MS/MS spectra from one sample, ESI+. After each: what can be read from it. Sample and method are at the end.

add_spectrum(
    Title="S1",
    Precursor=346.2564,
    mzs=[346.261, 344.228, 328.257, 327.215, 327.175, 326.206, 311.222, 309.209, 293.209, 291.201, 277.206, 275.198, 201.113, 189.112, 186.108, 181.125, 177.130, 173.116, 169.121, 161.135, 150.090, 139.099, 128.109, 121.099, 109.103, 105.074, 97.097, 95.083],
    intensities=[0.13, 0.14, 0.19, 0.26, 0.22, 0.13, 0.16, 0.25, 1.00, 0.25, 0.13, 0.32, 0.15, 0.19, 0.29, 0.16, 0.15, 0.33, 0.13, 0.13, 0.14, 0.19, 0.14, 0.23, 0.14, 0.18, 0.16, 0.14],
    ann=["precursor", "", "", "", "", "", "C18H31O4+ (H2O + NH3 lost)", "", "C18H29O3+ (2 H2O + NH3 lost)", "", "", "C18H27O2+ (H9NO3 lost)", "C10H17O4+", "C9H17O4+", "", "", "", "C9H17O3+", "C10H17O2+", "", "C9H12NO+", "", "", "C9H13+", "C8H13+", "", "", ""]
)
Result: Best ion formula, uncertain: C18H36NO5+. This scan alone may not settle the call. Elutes at 255 s.

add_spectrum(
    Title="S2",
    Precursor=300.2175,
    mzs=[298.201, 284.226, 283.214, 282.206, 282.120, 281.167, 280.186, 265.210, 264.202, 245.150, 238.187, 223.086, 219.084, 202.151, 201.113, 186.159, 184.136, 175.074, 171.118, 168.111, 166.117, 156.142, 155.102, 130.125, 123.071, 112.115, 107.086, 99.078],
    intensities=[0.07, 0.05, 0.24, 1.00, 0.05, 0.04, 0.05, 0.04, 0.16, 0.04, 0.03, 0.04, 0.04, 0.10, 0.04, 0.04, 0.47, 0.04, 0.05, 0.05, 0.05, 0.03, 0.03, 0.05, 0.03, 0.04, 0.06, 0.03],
    ann=["", "", "", "C16H28NO3+ (H2O lost)", "", "", "", "", "", "", "", "", "", "", "", "", "", "", "C13H15+", "", "", "", "", "", "", "", "C8H11+", ""]
)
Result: Ion C16H30NO4+, likely [M+H]+ of C16H29NO4; structure open. Elutes at 256 s.

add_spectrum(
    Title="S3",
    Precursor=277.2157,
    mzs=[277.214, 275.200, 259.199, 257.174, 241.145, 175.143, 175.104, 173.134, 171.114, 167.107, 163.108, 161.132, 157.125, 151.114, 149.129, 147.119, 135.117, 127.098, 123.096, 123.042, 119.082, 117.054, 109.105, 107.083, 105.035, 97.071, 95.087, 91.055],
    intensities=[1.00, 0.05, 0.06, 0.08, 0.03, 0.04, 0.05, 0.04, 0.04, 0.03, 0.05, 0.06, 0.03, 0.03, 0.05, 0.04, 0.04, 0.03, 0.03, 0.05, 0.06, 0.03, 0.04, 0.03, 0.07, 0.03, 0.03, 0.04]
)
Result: Best ion formula, uncertain: C18H29O2+. Elutes at 252 s.

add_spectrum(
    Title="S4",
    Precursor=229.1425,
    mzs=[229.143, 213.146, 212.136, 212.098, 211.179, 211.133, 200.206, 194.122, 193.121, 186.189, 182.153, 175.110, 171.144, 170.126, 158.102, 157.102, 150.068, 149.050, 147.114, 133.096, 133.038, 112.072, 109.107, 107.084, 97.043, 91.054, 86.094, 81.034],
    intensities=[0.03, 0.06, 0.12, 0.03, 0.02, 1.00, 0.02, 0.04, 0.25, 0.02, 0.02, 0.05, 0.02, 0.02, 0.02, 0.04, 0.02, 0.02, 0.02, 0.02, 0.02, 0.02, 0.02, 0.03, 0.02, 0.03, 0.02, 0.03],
    ann=["precursor", "", "", "", "", "C12H19O3+ (H2O lost)", "", "", "C12H17O2+ (2 H2O lost)", "", "", "C12H15O+ (3 H2O lost)", "", "", "", "C12H13+ (H8O4 lost)", "", "", "", "", "", "", "", "", "", "", "", ""]
)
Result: Best ion formula, uncertain: C12H21O4+. Elutes at 266 s.

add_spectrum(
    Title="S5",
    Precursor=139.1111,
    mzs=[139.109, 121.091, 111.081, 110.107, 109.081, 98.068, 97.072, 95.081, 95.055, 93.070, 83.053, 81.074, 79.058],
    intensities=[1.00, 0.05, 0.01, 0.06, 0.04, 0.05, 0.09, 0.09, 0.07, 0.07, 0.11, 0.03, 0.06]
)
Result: Precursor loses C2H4 to 111.081, C2H6O to 93.070. Elutes at 259 s.

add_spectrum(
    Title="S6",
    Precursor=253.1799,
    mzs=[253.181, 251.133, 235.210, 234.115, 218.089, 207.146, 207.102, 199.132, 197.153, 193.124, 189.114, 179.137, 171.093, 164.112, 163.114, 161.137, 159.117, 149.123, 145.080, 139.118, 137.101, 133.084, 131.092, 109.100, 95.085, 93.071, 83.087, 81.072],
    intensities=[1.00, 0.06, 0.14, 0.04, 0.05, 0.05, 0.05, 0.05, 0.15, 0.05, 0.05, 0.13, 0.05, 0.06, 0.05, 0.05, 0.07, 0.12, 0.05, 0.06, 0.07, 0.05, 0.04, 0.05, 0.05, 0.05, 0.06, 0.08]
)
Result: Best ion formula, uncertain: C15H25O3+. This spectrum alone may not be enough to confirm it. Elutes at 263 s.

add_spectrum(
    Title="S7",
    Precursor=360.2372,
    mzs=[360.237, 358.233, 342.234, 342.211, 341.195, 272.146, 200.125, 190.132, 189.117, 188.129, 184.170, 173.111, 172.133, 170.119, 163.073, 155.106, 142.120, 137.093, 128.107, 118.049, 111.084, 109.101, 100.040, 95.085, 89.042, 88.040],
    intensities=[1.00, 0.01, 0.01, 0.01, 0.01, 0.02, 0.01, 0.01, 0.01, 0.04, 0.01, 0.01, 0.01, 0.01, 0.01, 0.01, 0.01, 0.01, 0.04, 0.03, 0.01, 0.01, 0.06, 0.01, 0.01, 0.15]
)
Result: Low-mass fragments fit 118.049 C4H8NO3+, 100.040 C4H6NO2+, 88.040 C3H6NO2+. Elutes at 258 s.

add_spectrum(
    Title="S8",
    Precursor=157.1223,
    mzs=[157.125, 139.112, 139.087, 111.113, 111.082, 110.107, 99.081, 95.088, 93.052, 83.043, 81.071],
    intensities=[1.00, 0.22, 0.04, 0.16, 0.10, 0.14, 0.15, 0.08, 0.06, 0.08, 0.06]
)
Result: Precursor loses H2O to 139.112, C2H6O to 111.082. Low-mass fragments fit 81.071 C6H9+. Elutes at 264 s.

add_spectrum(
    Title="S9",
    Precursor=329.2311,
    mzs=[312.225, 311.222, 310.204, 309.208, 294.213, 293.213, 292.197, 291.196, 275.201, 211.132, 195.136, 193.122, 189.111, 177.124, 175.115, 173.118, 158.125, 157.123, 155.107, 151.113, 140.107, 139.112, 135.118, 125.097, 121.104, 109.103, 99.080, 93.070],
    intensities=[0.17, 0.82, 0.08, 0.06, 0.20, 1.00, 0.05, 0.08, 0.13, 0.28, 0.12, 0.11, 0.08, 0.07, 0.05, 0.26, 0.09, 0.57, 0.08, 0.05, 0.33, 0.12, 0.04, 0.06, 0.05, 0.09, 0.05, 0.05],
    ann=["", "C18H31O4+ (H2O lost)", "", "", "", "C18H29O3+ (2 H2O lost)", "", "", "C18H27O2+ (3 H2O lost)", "C12H19O3+", "C12H19O2+", "", "C9H17O4+", "", "", "C9H17O3+", "", "C9H17O2+", "C9H15O2+", "C10H15O+", "", "C9H15O+", "C10H15+", "C8H13O+", "", "C8H13+", "C6H11O+", "C7H9+"]
)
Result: Ion C18H33O5+, likely [M+H]+ of C18H32O5; structure open. Elutes at 264 s.

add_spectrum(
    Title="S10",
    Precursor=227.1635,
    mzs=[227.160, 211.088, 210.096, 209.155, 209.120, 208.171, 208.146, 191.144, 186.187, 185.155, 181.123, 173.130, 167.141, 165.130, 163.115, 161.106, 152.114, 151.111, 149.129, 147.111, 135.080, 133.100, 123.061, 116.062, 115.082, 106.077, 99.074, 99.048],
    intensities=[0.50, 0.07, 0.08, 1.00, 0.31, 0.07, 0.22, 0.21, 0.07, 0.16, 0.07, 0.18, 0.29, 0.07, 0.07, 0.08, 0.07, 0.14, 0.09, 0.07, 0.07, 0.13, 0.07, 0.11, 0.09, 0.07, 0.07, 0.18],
    ann=["", "", "", "C13H21O2+ (H2O lost)", "", "", "", "C13H19O+ (2 H2O lost)", "", "C11H21O2+ (C2H2O lost)", "C11H17O2+ (C2H6O lost)", "", "", "", "", "", "", "C10H15O+ (C3H8O2 lost)", "", "", "", "C10H13+ (C3H10O3 lost)", "", "", "", "", "", ""]
)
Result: Best ion formula, uncertain: C13H23O3+. Elutes at 253 s.

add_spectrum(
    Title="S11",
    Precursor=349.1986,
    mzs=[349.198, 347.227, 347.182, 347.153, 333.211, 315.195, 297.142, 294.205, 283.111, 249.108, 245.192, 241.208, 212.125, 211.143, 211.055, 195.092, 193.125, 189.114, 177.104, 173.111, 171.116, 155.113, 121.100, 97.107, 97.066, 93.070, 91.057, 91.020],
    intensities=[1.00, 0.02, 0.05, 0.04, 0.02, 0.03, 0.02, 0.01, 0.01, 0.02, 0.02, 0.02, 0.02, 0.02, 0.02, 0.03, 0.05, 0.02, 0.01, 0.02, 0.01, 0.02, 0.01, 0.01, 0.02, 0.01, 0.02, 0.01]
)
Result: Best ion formula, uncertain: C18H30NaO5+. Another ion of the same compound would help confirm this. Elutes at 266 s.

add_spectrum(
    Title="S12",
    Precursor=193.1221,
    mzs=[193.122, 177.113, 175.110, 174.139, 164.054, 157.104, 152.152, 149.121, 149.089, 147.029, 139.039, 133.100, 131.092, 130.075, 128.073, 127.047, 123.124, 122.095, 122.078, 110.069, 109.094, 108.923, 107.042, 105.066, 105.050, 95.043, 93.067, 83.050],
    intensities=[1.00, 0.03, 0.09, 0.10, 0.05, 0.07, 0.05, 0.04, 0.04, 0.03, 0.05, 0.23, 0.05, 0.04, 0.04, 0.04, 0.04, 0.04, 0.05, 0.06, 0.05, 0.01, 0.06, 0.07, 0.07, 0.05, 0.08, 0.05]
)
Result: Best ion formula, uncertain: C12H17O2+. Elutes at 256 s.

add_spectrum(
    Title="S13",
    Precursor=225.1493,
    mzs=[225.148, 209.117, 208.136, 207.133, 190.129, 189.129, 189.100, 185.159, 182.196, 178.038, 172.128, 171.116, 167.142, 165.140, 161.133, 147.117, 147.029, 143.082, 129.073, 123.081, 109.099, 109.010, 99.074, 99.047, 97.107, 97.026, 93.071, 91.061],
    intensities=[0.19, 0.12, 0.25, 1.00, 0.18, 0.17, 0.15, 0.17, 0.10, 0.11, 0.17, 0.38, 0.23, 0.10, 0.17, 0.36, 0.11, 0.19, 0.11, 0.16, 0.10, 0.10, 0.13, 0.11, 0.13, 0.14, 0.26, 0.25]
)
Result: Best ion formula, uncertain: C13H21O3+. This scan alone may not settle the call. Much of the strong signal is not assigned to this ion. Elutes at 255 s.

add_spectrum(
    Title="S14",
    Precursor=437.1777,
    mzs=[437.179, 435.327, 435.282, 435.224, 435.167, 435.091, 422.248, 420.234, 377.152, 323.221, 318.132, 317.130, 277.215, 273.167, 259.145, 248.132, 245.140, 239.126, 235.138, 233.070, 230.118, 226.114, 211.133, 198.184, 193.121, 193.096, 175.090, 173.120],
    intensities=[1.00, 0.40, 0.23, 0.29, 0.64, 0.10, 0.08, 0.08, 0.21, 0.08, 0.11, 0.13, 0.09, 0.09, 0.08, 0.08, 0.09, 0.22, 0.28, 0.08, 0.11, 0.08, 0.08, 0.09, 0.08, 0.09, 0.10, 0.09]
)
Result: Best ion formula, uncertain: C20H30NaO9+. This scan alone may not settle the call. Elutes at 256 s.

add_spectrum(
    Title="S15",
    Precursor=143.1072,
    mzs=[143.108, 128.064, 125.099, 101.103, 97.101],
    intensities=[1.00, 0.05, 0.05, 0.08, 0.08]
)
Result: Ion C8H15O2+, likely [M+H]+ of C8H14O2; structure open. Elutes at 266 s.

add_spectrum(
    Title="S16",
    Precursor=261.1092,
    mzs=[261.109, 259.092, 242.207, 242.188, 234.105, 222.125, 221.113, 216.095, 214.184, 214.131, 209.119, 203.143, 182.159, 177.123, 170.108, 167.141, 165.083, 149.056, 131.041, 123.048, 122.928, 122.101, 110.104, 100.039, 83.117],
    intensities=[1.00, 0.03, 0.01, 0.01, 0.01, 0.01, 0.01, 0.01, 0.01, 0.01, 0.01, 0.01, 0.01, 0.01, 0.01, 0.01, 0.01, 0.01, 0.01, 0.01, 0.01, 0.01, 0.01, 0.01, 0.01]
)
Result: Best ion formula, uncertain: C13H18NaO4+. This scan alone may not settle the call. Elutes at 257 s.

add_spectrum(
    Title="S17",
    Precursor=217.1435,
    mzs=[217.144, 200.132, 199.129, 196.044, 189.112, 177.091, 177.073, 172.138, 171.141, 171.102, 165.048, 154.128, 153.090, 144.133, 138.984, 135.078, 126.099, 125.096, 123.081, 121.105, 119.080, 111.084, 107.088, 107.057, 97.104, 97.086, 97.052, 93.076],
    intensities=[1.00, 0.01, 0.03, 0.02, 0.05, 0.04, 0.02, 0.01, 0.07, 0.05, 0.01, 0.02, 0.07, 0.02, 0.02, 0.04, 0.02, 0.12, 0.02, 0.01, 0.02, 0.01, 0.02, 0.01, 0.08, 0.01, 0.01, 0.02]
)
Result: Best ion formula, uncertain: C11H21O4+. This scan alone may not settle the call. Elutes at 257 s.

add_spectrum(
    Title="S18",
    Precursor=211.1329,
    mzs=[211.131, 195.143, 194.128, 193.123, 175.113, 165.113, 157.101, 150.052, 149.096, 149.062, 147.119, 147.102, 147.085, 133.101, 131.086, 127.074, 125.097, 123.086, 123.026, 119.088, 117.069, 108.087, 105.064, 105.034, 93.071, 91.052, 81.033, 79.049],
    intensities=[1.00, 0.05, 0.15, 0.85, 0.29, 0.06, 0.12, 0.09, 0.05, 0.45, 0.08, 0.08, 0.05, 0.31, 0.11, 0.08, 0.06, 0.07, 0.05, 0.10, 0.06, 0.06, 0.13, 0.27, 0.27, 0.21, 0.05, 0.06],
    ann=["precursor", "", "", "C12H17O2+ (H2O lost)", "C12H15O+ (2 H2O lost)", "", "C12H13+ (3 H2O lost)", "", "C10H13O+ (C2H6O2 lost)", "", "", "C7H15O3+ (C5H4 lost)", "", "C10H13+ (C2H6O3 lost)", "C10H11+ (C2H8O3 lost)", "C7H11O2+ (C5H8O lost)", "C8H13O+ (C4H6O2 lost)", "", "", "", "C9H9+ (C3H10O3 lost)", "", "", "C7H5O+", "C7H9+", "", "C5H5O+", ""]
)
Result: Ion C12H19O3+, likely [M+H]+ of C12H18O3; structure open. Elutes at 259 s.

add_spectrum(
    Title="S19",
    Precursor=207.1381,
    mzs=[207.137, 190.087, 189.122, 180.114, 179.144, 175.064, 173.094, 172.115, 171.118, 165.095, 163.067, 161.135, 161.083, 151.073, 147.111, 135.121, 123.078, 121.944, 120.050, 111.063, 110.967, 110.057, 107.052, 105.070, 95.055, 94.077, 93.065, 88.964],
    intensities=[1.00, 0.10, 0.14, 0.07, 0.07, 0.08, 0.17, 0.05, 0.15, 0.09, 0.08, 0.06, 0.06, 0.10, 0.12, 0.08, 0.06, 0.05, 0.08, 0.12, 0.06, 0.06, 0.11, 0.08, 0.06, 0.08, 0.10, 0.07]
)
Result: Composition C13H19O2+; not identified further. Elutes at 255 s.

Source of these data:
Sample origin: Homo sapiens
MS platform: maXis
Preparation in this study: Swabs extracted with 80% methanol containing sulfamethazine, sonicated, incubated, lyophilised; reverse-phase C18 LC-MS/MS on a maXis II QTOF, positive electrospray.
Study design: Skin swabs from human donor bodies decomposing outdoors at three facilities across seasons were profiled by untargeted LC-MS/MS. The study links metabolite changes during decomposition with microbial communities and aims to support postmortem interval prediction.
Clinical group: deceased
Extract: 80% methanol
Material: skin swab
Method: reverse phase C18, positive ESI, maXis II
Treatment: decomposition of donor body outdoors
Data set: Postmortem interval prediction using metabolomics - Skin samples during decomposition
